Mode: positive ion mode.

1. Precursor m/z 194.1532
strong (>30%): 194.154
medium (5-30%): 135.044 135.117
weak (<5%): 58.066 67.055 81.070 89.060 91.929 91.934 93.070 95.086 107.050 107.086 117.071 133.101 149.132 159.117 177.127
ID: Ion C12H20NO+, likely [M+H]+ of C12H19NO; structure open. RT = 727 s.
Peak assignments: 194.154 = C12H20NO+ (precursor); 177.127 = C12H17O+ (loss of NH3); 159.117 = C12H15+ (loss of H2O + NH3); 149.132 = C11H17+ (loss of CH3NO); 135.117 = C10H15+ (loss of C2H5NO); 133.101 = C10H13+ (loss of C2H7NO); 117.071 = C9H9+ (loss of C3H11NO); 107.086 = C8H11+ (loss of C4H9NO); 107.050 = C7H7O+ (loss of C5H13N); 95.086 = C7H11+ (loss of C5H9NO); 93.070 = C7H9+ (loss of C5H11NO); 81.070 = C6H9+ (loss of C6H11NO); 67.055 = C5H7+ (loss of C7H13NO); 58.066 = C3H8N+ (loss of C9H12O)

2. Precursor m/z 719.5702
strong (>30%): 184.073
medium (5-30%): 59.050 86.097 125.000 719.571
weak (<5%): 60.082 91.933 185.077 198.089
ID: Ion C39H80N2O7P+, likely [M+H]+ of C39H79N2O7P; structure open. RT = 729 s.
Peak assignments: 719.571 = C39H80N2O7P+ (precursor); 198.089 = C6H17NO4P+; 184.073 = C5H15NO4P+; 86.097 = C5H12N+; 59.050 = C3H7O+

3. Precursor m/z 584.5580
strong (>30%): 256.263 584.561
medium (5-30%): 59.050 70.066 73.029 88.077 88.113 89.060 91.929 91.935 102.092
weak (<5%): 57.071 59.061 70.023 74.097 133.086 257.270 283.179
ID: Best ion formula, uncertain: C36H74NO4+. RT = 729 s.
Peak assignments: 584.561 = C36H74NO4+ (precursor); 256.263 = C16H34NO+; 73.029 = C3H5O2+; 59.050 = C3H7O+; 57.071 = C4H9+

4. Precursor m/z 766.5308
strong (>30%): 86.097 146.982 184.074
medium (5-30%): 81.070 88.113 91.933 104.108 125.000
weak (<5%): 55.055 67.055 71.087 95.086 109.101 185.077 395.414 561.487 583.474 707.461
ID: Best ion formula, uncertain: C41H78NNaO8P+. Likely class: Glycerophospholipids. RT = 730 s.
Peak assignments: 707.461 = C38H69NaO8P+ (loss of C3H9N); 146.982 = C2H5NaO4P+; 104.108 = C5H14NO+; 88.113 = C5H14N+; 86.097 = C5H12N+; 81.070 = C6H9+; 67.055 = C5H7+

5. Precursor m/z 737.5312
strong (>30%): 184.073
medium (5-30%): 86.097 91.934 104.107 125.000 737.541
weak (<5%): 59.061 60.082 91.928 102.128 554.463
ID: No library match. Formula: undetermined. Small ions: 104.107 C5H14NO+, 86.097 C5H12N+. RT = 736 s

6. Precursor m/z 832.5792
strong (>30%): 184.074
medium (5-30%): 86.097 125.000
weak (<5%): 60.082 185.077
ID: Best ion formula, uncertain: C44H83NO11P+. RT = 737 s.
Peak assignments: 184.074 = C5H15NO4P+; 125.000 = C2H6O4P+; 86.097 = C5H12N+; 60.082 = C3H10N+

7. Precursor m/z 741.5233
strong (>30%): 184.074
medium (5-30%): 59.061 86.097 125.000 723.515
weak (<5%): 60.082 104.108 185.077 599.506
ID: Best ion formula, uncertain: C41H75NO8P+. What was isolated is the M+1 isotope of that ion. RT = 741 s

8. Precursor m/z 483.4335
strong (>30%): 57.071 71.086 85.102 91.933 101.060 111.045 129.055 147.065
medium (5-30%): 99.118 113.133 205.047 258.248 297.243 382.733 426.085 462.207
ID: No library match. Tentative formulas, best first: C32H55N2O+ 0.09. Small ions: 113.133 C8H17+, 99.118 C7H15+, 85.102 C6H13+, 71.086 C5H11+, 57.071 C4H9+. RT = 745 s

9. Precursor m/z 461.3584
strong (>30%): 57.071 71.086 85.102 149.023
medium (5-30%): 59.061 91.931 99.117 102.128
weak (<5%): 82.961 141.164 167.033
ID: Tentatively CC(C)CCCCCCCCOC(=O)c1ccccc1C(=O)OCCCCCCCC(C)C or a related isomer (C29H48O4, [M+H]+). RT = 746 s.
Chance of each structure for C29H48O4 [M+H]+: CC(C)CCCCCCCCOC(=O)c1ccccc1C(=O)OCCCCCCCC(C)C: 0.11; 1-O-decyl 2-O-undecyl benzene-1,2-dicarboxylate, CCCCCCCCCCCOC(=O)c1ccccc1C(=O)OCCCCCCCCCC: 0.08; CC(C)CCCCCCCCCCOC(=O)c1ccccc1C(=O)OCCCCCC(C)C: 0.05; 1-O-decyl 2-O-(9-methyldecyl) benzene-1,2-dicarboxylate, CCCCCCCCCCOC(=O)c1ccccc1C(=O)OCCCCCCCCC(C)C: 0.04; 2-O-(8-methylnonyl) 1-O-undecyl benzene-1,2-dicarboxylate, CCCCCCCCCCCOC(=O)c1ccccc1C(=O)OCCCCCCCC(C)C: 0.03; not listed: 0.69
Peak assignments: 149.023 = C8H5O3+; 99.117 = C7H15+; 85.102 = C6H13+; 71.086 = C5H11+; 57.071 = C4H9+

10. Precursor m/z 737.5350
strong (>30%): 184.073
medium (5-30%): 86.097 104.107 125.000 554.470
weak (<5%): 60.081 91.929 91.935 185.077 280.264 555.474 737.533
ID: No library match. Formula: undetermined. Small ions: 104.107 C5H14NO+, 86.097 C5H12N+. RT = 747 s

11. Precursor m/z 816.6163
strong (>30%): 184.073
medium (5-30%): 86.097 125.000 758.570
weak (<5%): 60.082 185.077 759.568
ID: Best ion formula, uncertain: C45H87NO9P+. RT = 758 s.
Peak assignments: 758.570 = C42H81NO8P+ (loss of C3H6O); 184.073 = C5H15NO4P+; 125.000 = C2H6O4P+; 86.097 = C5H12N+

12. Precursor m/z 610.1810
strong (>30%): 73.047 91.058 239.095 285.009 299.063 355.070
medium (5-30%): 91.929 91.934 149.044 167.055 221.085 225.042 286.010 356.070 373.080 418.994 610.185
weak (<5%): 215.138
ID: Likely siloxane background ion. RT = 761 s

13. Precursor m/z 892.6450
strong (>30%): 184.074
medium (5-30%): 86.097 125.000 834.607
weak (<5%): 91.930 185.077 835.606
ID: Best ion formula, uncertain: C51H91NO9P+. RT = 764 s.
Peak assignments: 834.607 = C48H85NO8P+ (loss of C3H6O); 184.074 = C5H15NO4P+; 125.000 = C2H6O4P+; 86.097 = C5H12N+

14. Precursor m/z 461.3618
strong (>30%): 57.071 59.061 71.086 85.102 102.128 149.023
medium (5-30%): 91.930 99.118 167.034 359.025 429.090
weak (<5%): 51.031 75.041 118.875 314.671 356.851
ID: Tentatively CC(C)CCCCCCCCOC(=O)c1ccccc1C(=O)OCCCCCCCC(C)C or a related isomer (C29H48O4, [M+H]+). RT = 765 s.
Chance of each structure for C29H48O4 [M+H]+: CC(C)CCCCCCCCOC(=O)c1ccccc1C(=O)OCCCCCCCC(C)C: 0.10; 1-O-decyl 2-O-undecyl benzene-1,2-dicarboxylate, CCCCCCCCCCCOC(=O)c1ccccc1C(=O)OCCCCCCCCCC: 0.08; CC(C)CCCCCCCCCCOC(=O)c1ccccc1C(=O)OCCCCCC(C)C: 0.05; 1-O-decyl 2-O-(9-methyldecyl) benzene-1,2-dicarboxylate, CCCCCCCCCCOC(=O)c1ccccc1C(=O)OCCCCCCCCC(C)C: 0.04; 2-O-(8-methylnonyl) 1-O-undecyl benzene-1,2-dicarboxylate, CCCCCCCCCCCOC(=O)c1ccccc1C(=O)OCCCCCCCC(C)C: 0.03; not listed: 0.70
Peak assignments: 167.034 = C8H7O4+; 149.023 = C8H5O3+; 99.118 = C7H15+; 85.102 = C6H13+; 71.086 = C5H11+; 57.071 = C4H9+

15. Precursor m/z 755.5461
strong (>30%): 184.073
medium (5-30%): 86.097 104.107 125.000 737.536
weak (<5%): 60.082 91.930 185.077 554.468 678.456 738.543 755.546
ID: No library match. Tentative formulas, best first: C47H71N4O4+ 0.10. Precursor loses H2O to 737.536. Small ions: 104.107 C5H14NO+, 86.097 C5H12N+. RT = 766 s

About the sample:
Organism: Homo sapiens
Mass spectrometer: Q-Exactive
Preparation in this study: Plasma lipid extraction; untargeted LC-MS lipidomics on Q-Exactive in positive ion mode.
Sample metadata: method: positive mode LC-MS, Q-Exactive; clinical group: early-stage lung cancer; material: plasma
Study: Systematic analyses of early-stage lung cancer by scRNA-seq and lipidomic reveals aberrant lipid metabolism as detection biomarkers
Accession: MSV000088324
